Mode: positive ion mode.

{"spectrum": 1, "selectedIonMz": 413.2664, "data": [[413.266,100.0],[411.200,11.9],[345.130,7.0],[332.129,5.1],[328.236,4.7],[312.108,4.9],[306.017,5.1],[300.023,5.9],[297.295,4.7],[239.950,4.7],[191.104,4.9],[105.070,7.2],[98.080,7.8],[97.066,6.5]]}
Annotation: Tentative composition C24H38NaO4+. This scan alone may not settle the call. RT = 5.2 min

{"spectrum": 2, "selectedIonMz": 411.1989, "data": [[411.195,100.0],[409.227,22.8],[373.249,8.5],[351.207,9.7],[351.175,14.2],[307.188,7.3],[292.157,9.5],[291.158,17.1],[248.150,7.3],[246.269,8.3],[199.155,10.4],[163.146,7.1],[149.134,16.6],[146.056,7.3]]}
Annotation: Tentative composition C19H32NaO8+. RT = 5.2 min

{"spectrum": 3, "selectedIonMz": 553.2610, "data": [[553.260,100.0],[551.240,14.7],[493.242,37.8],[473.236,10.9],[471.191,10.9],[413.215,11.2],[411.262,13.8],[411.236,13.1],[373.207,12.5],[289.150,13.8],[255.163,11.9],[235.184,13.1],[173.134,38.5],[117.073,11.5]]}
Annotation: Composition C26H42NaO11+; not identified further. This scan alone may not settle the call. RT = 5.2 min

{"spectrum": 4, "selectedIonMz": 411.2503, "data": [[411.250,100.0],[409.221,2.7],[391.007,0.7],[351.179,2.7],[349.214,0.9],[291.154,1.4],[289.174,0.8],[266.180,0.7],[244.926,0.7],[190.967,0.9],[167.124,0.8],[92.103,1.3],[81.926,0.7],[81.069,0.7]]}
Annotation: Tentative composition C24H36NaO4+. This scan alone may not settle the call. RT = 5.2 min

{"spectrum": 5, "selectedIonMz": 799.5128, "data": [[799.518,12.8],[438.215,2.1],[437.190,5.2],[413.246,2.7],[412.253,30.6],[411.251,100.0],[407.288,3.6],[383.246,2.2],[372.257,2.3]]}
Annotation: Tentative composition C48H72NaO8+. This scan alone may not settle the call. RT = 5.3 min

{"spectrum": 6, "selectedIonMz": 416.2143, "data": [[416.212,4.3,"C17H30N5O7+ (precursor)"],[391.151,2.4],[281.135,4.0],[147.063,3.4],[135.079,24.9,"C9H11O+"],[129.053,4.5],[121.090,2.0],[120.088,14.7],[119.084,100.0,"C9H11+"],[107.083,3.5]]}
Annotation: Tentative composition C17H30N5O7+. The call may need more than this one scan. RT = 5.3 min

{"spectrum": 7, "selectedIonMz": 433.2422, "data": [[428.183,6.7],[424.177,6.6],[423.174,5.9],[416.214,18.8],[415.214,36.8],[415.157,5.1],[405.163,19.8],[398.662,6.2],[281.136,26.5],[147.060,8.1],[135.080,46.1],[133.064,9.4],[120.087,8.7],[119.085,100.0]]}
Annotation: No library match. No formula scored well. Losses from the precursor: NH3 to 416.214. Low-mass fragments fit 119.085 C9H11+. RT = 5.3 min

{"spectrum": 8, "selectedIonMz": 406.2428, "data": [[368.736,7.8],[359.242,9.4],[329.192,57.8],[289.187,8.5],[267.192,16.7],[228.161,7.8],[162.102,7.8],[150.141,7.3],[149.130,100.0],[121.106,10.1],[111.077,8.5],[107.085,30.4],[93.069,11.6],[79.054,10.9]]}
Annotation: Tentative composition C19H36NO8+. This scan alone may not settle the call. Some main peaks are unassigned, so the spectrum may be mixed. RT = 5.3 min

{"spectrum": 9, "selectedIonMz": 329.1945, "data": [[327.257,7.2],[315.055,7.6],[309.181,7.6],[209.154,17.6,"C13H21O2+ loss of C4H8O4"],[174.993,7.9],[167.141,14.5],[150.138,22.6],[149.132,100.0,"C11H17+ loss of C6H12O6"],[137.008,7.6,"C3H5O6+ loss of C14H24"],[135.118,7.6],[121.099,28.9],[117.068,8.2],[107.089,13.5],[97.067,10.4]]}
Annotation: C17H29O6+; most likely C17H28O6 as [M+H]+. No structure assigned. Class: Carboxylic acids and derivatives. This scan alone may not settle the call. RT = 5.3 min

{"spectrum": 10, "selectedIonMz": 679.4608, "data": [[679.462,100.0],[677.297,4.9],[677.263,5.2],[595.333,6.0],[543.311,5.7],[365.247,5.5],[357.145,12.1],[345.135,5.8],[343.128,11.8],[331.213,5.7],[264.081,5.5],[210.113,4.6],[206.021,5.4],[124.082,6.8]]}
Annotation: Tentative composition C33H68NaO12+. This ion alone may not settle the call. RT = 5.3 min

{"spectrum": 11, "selectedIonMz": 641.2771, "data": [[641.276,100.0,"C29H46NaO14+ (precursor)"],[639.292,29.8],[582.273,16.3],[581.261,22.6,"C29H41O12+ loss of H5NaO2"],[579.277,18.4,"C28H44NaO11+ loss of CH2O3"],[521.232,18.7,"C25H38NaO10+ loss of C4H8O4"],[461.220,12.0,"C18H37O13+ loss of C11H9NaO"],[399.213,11.1,"C22H32NaO5+"],[343.134,13.9],[339.199,15.1,"C15H31O8+"],[259.168,27.7],[200.145,11.4],[199.145,17.5],[157.106,16.0]]}
Annotation: Tentative composition C29H46NaO14+. This scan alone may not settle the call. RT = 5.4 min

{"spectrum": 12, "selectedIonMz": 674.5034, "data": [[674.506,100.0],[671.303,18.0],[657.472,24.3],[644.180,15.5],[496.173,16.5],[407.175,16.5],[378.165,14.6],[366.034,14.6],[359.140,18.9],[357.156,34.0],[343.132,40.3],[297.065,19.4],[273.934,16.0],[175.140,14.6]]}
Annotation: Tentative composition C33H72NO12+. This scan alone may not settle the call. RT = 5.4 min

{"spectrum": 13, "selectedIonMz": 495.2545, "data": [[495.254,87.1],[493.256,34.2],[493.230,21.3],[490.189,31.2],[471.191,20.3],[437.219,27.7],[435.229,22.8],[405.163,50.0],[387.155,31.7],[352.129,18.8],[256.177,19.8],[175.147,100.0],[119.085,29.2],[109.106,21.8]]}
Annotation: Tentative composition C24H40NaO9+. This scan alone may not settle the call. Some main peaks are unassigned, so the spectrum may be mixed. RT = 5.5 min

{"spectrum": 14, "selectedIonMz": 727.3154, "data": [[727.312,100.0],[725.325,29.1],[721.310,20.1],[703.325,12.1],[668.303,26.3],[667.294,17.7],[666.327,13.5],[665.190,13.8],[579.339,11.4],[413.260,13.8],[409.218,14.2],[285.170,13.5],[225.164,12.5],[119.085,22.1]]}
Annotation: Tentative composition C33H52NaO16+. This scan alone may not settle the call. RT = 5.5 min

{"spectrum": 15, "selectedIonMz": 492.2790, "data": [[492.285,12.3],[472.145,6.7],[471.172,9.9],[445.152,7.8],[444.149,10.1],[425.183,6.7],[420.173,10.2],[416.231,15.0],[415.234,31.7,"C21H35O8+ loss of C2H7NO2"],[413.251,6.7,"C22H37O7+ loss of CH5NO3"],[387.148,10.8],[175.148,100.0,"C13H19+"],[133.100,15.2,"C10H13+"],[89.018,7.1]]}
Annotation: C23H42NO10+; most likely C23H38O10 as [M+NH4]+. No structure assigned. This scan alone may not settle the call. RT = 5.5 min

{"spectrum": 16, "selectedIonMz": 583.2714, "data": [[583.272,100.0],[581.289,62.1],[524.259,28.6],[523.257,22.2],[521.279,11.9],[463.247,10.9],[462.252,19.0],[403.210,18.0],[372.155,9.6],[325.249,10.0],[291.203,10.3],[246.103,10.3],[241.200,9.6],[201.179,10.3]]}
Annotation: Tentative composition C27H44NaO12+. This scan alone may not settle the call. RT = 5.6 min

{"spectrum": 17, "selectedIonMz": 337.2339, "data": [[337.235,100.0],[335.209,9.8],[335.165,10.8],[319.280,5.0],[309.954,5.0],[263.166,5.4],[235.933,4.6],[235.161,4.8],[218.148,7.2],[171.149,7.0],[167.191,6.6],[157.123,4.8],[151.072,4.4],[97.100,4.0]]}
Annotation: Tentative composition C18H34NaO4+. This ion alone may not settle the call. RT = 5.6 min

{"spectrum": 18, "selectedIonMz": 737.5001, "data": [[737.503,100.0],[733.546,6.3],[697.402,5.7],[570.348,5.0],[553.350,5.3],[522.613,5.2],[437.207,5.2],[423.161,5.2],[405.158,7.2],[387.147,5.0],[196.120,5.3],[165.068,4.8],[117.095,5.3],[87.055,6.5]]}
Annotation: Composition C36H74NaO13+; not identified further. This ion alone may not settle the call. RT = 5.6 min

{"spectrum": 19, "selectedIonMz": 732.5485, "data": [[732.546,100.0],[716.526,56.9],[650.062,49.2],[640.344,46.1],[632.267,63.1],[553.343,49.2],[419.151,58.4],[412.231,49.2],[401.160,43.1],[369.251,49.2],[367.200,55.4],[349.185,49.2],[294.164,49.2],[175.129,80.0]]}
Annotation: Tentative composition C36H78NO13+. This scan alone may not settle the call. Some main peaks are unassigned, so the spectrum may be mixed. RT = 5.6 min

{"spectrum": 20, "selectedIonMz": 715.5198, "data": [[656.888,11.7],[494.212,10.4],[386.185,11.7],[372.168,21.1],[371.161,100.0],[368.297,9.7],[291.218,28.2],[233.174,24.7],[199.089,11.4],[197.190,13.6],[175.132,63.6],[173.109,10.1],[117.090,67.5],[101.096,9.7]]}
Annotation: Composition C36H75O13+; not identified further. This scan alone may not settle the call. RT = 5.6 min

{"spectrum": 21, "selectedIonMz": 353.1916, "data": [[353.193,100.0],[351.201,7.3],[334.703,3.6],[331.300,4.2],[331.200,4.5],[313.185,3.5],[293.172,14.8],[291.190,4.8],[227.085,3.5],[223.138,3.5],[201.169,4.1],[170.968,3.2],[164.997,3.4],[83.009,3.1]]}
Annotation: Tentative composition C17H30NaO6+. This scan alone may not settle the call. RT = 5.6 min

{"spectrum": 22, "selectedIonMz": 578.3159, "data": [[575.285,11.1],[523.251,28.2],[502.273,40.3],[501.272,100.0,"C25H41O10+ loss of C2H7NO2"],[499.297,12.1],[462.219,11.7],[441.245,12.8,"C23H37O8+ loss of C4H11NO4"],[439.270,19.5,"C24H39O7+ loss of C3H9NO5"],[261.183,42.9,"C17H25O2+"],[249.122,12.8],[201.163,67.8,"C15H21+"],[159.116,18.8,"C12H15+"],[135.115,15.1],[95.084,14.1]]}
Annotation: Tentative composition C27H48NO12+. This scan alone may not settle the call. RT = 5.7 min

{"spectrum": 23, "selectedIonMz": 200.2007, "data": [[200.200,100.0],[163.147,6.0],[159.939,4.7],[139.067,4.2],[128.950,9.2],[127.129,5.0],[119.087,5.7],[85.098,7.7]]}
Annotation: Tentative composition C12H26NO+. RT = 5.7 min

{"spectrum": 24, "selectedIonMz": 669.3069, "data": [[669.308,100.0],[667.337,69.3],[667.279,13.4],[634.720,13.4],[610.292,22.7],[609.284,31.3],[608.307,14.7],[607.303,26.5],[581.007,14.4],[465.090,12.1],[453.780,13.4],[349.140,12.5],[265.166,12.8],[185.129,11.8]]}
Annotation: Tentative composition C31H50NaO14+. This scan alone may not settle the call. RT = 5.7 min

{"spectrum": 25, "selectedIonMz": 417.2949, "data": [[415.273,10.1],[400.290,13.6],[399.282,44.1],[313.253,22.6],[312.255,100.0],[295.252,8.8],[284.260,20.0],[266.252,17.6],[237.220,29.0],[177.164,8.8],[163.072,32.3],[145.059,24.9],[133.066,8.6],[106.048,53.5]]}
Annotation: Tentative composition C21H41N2O6+. This scan alone may not settle the call. RT = 5.7 min

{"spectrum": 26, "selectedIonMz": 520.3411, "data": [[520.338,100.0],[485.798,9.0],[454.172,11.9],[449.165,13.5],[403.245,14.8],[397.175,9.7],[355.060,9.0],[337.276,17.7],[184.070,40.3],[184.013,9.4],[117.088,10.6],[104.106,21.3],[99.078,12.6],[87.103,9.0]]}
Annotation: Tentative composition C26H51NO7P+. RT = 5.8 min

{"spectrum": 27, "selectedIonMz": 439.2295, "data": [[439.231,100.0,"C21H36NaO8+ (precursor)"],[437.251,9.4],[423.326,2.6],[379.209,15.7,"C19H32NaO6+ loss of C2H4O2"],[319.186,5.1,"C17H28NaO4+ loss of C4H8O4"],[260.173,1.8],[178.169,1.8],[177.156,2.4],[177.120,1.7],[135.117,2.9,"C10H15+"],[121.101,2.6,"C9H13+"],[119.088,1.7],[95.085,2.3,"C7H11+"],[81.069,1.8]]}
Annotation: Tentative composition C21H36NaO8+. RT = 5.8 min

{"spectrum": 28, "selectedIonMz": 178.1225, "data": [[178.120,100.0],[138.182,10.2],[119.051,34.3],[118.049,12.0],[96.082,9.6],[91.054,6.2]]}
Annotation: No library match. No formula scored well. Low-mass fragments fit 91.054 C7H7+. Commonly read as 91.054 (benzyl or tropylium), though other structures fit. RT = 5.8 min

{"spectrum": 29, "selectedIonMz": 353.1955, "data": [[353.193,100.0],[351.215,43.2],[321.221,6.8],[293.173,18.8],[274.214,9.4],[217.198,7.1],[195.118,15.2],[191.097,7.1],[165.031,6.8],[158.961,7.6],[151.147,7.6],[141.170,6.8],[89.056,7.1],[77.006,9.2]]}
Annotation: Tentative composition C17H30NaO6+. This scan alone may not settle the call. RT = 5.9 min

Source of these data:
Source: Homo sapiens
Acquired on: maXis impact HD
Extract: 90% ethanol-water
Method: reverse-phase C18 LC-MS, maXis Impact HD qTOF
Material: stool (fecal swab)
Study: American Gut Phase 1 - Metabolomics
